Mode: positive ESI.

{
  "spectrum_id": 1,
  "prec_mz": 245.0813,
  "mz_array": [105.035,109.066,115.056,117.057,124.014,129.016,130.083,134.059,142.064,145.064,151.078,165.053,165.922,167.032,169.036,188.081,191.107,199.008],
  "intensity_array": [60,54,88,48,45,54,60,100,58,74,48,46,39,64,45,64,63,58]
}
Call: Best ion formula, uncertain: C14H13O4+. Much of the strong signal is not assigned to this ion. Retention time: 339 s. CE 15.

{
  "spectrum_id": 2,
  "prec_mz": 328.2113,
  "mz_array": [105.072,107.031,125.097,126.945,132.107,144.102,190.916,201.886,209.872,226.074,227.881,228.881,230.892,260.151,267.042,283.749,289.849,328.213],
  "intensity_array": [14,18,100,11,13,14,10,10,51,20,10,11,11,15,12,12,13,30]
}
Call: Best ion formula, uncertain: C17H30NO5+. Another ion of the same compound would help confirm this. Much of the strong signal is not assigned to this ion. Retention time: 342 s. CE 15.

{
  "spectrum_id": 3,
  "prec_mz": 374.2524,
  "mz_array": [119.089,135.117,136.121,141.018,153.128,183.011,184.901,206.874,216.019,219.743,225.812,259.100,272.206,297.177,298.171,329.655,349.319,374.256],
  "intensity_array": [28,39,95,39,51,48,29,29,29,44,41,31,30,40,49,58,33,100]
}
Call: Best ion formula, uncertain: C19H36NO6+. A better scan would help confirm this. Much of the strong signal is not assigned to this ion. Retention time: 342 s. CE 15.

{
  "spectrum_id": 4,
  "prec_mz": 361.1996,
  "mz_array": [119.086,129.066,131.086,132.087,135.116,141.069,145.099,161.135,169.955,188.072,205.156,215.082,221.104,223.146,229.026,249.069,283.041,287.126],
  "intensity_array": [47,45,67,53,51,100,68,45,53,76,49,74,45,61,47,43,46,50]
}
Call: Best ion formula, uncertain: C21H29O5+. Much of the strong signal is not assigned to this ion. Retention time: 343 s. CE 15.

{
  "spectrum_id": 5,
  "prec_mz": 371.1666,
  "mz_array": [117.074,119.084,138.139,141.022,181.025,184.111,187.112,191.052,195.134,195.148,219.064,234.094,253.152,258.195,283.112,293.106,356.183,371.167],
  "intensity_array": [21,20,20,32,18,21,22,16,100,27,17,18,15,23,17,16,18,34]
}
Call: Composition C16H28NaO8+; not identified further. A better scan would help confirm this. Much of the strong signal is not assigned to this ion. Retention time: 346 s. CE 15.

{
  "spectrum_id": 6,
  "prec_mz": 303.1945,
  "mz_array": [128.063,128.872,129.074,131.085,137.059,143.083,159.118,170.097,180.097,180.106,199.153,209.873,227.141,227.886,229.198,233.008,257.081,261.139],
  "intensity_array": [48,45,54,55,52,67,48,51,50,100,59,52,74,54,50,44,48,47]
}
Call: Best ion formula, uncertain: C19H27O3+. Much of the strong signal is not assigned to this ion. Retention time: 347 s. CE 15.

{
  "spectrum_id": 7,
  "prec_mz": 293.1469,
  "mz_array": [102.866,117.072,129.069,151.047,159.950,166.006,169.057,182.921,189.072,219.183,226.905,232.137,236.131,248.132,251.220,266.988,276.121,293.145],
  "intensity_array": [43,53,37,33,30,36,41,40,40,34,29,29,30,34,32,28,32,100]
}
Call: Composition C13H22N2NaO4+; not identified further. A better scan would help confirm this. Much of the strong signal is not assigned to this ion. Retention time: 349 s. CE 15.

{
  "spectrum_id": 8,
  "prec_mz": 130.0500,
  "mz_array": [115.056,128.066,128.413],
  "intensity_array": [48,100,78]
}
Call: Composition C5H8NO3+; not identified further. A better scan would help confirm this. Much of the strong signal is not assigned to this ion. Retention time: 350 s. CE 15.

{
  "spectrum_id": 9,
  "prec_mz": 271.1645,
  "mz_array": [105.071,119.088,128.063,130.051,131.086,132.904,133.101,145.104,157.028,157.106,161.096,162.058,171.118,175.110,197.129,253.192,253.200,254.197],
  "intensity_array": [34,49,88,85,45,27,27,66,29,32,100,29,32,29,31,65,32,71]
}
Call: Best ion formula, uncertain: C13H23N2O4+. A better scan would help confirm this. Much of the strong signal is not assigned to this ion. Retention time: 351 s. CE 15.

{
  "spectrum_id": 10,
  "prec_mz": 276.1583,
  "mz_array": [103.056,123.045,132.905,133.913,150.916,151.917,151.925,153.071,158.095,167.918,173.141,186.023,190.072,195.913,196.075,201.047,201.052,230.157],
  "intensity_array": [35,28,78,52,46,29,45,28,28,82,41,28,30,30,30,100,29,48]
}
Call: Composition C16H22NO3+; not identified further. A better scan would help confirm this. Much of the strong signal is not assigned to this ion. Retention time: 352 s. CE 15.

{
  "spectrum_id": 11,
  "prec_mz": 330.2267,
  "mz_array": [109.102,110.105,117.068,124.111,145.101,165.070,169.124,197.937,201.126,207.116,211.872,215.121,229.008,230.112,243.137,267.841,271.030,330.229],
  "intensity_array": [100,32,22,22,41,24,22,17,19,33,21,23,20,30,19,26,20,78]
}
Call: Composition C17H32NO5+; not identified further. A better scan would help confirm this. Much of the strong signal is not assigned to this ion. Retention time: 355 s. CE 15.

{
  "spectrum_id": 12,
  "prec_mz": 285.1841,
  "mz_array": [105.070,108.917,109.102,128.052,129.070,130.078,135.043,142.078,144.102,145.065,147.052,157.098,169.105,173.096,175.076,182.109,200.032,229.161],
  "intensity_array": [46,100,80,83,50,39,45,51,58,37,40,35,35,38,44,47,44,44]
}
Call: Composition C19H25O2+; not identified further. A better scan would help confirm this. Much of the strong signal is not assigned to this ion. Retention time: 360 s. CE 15.

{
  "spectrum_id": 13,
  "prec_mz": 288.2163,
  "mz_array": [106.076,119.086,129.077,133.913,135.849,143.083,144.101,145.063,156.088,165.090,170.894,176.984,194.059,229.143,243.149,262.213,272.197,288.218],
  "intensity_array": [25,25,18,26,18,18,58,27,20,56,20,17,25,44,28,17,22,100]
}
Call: Best ion formula, uncertain: C15H30NO4+. A better scan would help confirm this. Much of the strong signal is not assigned to this ion. Retention time: 362 s. CE 15.

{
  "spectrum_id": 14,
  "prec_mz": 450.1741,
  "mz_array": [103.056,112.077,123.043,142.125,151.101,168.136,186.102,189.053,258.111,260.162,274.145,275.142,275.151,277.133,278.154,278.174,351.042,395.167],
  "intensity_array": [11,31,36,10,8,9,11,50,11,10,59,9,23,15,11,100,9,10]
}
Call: Composition C22H28NO9+; not identified further. A better scan would help confirm this. Retention time: 363 s. CE 15.
Fragment ions: 103.056 C8H7+ | 112.077 C6H10NO+ | 123.043 C7H7O2+ | 258.111 C15H16NO3+ (C7H12O6 lost) | 274.145 C16H20NO3+ (C6H8O6 lost) | 275.142 C20H19O+ (C2H9NO8 lost) | 275.151 C13H23O6+ (C9H5NO3 lost) | 278.154 C19H20NO+ (C3H8O8 lost) | 278.174 C16H24NO3+ (C6H4O6 lost) | 395.167 C20H27O8+ (C2HNO lost)

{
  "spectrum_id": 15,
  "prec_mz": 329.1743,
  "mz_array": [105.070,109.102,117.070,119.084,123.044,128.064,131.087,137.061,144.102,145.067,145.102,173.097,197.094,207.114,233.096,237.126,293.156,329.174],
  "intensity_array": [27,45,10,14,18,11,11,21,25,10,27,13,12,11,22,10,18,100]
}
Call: Best ion formula, uncertain: C20H25O4+. Retention time: 365 s. CE 15.
Chance of each structure for C20H24O4 [M+H]+: Crocetin, CC(C=CC=C(C)C(=O)O)=CC=CC=C(C)C=CC=C(C)C(=O)O: 0.17 | none of these: 0.83
Fragment ions: 105.070 C8H9+ | 109.102 C8H13+ | 117.070 C9H9+ | 123.044 C7H7O2+ | 131.087 C10H11+ (C10H14O4 lost) | 137.061 C8H9O2+ (C12H16O2 lost) | 145.102 C11H13+ (C9H12O4 lost) | 173.097 C12H13O+ (C8H12O3 lost) | 233.096 C17H13O+ (C3H12O3 lost) | 237.126 C17H17O+ (C3H8O3 lost) | 293.156 C20H21O2+ (2 H2O lost) | 329.174 C20H25O4+ (precursor)

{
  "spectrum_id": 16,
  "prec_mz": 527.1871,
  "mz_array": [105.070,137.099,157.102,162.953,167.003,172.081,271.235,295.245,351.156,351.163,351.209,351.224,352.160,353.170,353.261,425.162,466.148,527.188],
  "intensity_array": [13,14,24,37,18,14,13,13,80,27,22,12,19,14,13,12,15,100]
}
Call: Best ion formula, uncertain: C26H32NaO10+. A better scan would help confirm this. Retention time: 366 s. CE 15.

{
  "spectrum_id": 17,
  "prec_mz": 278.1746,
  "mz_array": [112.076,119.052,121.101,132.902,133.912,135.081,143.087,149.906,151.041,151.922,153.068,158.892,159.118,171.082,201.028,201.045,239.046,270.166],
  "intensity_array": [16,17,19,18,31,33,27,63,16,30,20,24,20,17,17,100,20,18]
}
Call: Best ion formula, uncertain: C16H24NO3+. A better scan would help confirm this. Much of the strong signal is not assigned to this ion. Retention time: 366 s. CE 15.

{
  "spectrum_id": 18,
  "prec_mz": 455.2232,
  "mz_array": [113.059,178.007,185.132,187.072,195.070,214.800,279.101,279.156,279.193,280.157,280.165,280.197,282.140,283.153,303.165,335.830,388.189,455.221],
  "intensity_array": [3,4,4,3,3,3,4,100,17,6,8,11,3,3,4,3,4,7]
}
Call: Ion C21H36NaO9+, likely [M+Na]+ of C21H36O9; structure open. A better scan would help confirm this. Retention time: 367 s. CE 15.
Fragment ions: 279.156 C14H24NaO4+ (C7H12O5 lost) | 279.193 C15H28NaO3+ (C6H8O6 lost) | 455.221 C21H36NaO9+ (precursor)

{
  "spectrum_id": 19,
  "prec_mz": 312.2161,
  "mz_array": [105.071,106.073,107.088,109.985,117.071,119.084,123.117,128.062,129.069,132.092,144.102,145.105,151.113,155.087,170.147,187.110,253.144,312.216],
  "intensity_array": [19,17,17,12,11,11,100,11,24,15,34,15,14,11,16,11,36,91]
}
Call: Best ion formula, uncertain: C17H30NO4+. Retention time: 370 s. CE 15.
Fragment ions: 105.071 C8H9+ | 117.071 C9H9+ (C8H21NO4 lost) | 123.117 C9H15+ (C8H15NO4 lost) | 129.069 C10H9+ (C7H21NO4 lost) | 144.102 C7H14NO2+ (C10H16O2 lost) | 155.087 C12H11+ (C5H19NO4 lost) | 253.144 C14H21O4+ (C3H9N lost) | 312.216 C17H30NO4+ (precursor)

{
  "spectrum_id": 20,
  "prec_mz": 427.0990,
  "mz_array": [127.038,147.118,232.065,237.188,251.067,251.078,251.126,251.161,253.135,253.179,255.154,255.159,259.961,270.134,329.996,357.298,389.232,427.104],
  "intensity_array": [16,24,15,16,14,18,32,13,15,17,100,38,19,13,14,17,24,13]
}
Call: Precursor loses C6H8O6 to 251.067. Low-mass fragments fit 147.118 C11H15+. Formula: undetermined. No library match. Retention time: 371 s. CE 15.

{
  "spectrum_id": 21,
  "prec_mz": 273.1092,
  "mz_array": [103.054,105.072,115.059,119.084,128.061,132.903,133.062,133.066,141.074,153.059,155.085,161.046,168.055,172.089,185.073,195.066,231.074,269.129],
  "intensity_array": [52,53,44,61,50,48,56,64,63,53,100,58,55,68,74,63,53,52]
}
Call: Composition C14H18NaO4+; not identified further. Another ion of the same compound would help confirm this. Much of the strong signal is not assigned to this ion. Retention time: 374 s. CE 15.

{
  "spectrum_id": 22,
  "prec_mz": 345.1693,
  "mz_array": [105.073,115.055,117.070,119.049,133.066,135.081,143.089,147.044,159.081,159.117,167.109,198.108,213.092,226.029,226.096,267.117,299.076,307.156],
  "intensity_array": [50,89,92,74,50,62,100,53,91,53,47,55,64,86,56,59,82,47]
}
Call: Best ion formula, uncertain: C20H25O5+. Much of the strong signal is not assigned to this ion. Retention time: 375 s. CE 15.

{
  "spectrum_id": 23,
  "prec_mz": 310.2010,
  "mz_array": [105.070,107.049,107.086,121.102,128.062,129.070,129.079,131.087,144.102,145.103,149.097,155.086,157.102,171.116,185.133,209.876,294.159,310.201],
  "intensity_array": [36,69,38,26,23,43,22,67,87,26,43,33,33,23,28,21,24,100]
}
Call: A weak lead: CAR 10:3, C17H27NO4, [M+H]+. Retention time: 377 s. CE 15.
Fragment ions: 105.070 C8H9+ | 107.049 C7H7O+ | 107.086 C8H11+ | 121.102 C9H13+ (C8H15NO4 lost) | 129.070 C10H9+ (C7H19NO4 lost) | 131.087 C10H11+ (C7H17NO4 lost) | 144.102 C7H14NO2+ (C10H14O2 lost) | 149.097 C10H13O+ (C7H15NO3 lost) | 155.086 C12H11+ (C5H17NO4 lost) | 157.102 C12H13+ (C5H15NO4 lost) | 185.133 C14H17+ (C3H11NO4 lost) | 310.201 C17H28NO4+ (precursor)

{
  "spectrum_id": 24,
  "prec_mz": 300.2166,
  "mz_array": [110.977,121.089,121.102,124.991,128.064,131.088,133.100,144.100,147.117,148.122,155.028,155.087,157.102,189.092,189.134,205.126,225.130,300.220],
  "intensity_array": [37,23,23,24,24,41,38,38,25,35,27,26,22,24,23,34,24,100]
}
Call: Best ion formula, uncertain: C16H30NO4+. A better scan would help confirm this. Much of the strong signal is not assigned to this ion. Retention time: 379 s. CE 15.

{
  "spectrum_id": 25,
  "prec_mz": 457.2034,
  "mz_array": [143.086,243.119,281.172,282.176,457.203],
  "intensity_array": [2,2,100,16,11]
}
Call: Reads as metal adduct ion. Retention time: 380 s. CE 15.

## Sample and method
Mass spectrometer: Waters SYNAPT G2-S
